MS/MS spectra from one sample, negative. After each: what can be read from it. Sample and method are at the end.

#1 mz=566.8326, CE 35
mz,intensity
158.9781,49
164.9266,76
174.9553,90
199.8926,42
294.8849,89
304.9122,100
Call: Reads as inorganic or metal-containing ion. RT = 12.0 min

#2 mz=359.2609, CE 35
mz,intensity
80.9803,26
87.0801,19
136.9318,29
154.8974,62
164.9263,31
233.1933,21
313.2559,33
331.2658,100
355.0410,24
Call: Mass differences fit CO to 331.2658, CH2O2 to 313.2559. The spectrum may be mixed. RT = 12.0 min

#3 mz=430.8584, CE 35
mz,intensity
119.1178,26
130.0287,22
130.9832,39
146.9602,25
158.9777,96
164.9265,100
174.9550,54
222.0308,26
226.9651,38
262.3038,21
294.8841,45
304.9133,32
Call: Reads as inorganic or metal-containing ion. RT = 12.0 min

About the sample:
Source: Homo sapiens
Acquired on: Obitrap ID-X Tribrid
Material: tibial bone
Method: HILIC, negative ESI, metabolomics
Clinical group: deceased body donor
Decomposition stage: Fresh
Time: 2-10 days (fresh, pre-placement)
Data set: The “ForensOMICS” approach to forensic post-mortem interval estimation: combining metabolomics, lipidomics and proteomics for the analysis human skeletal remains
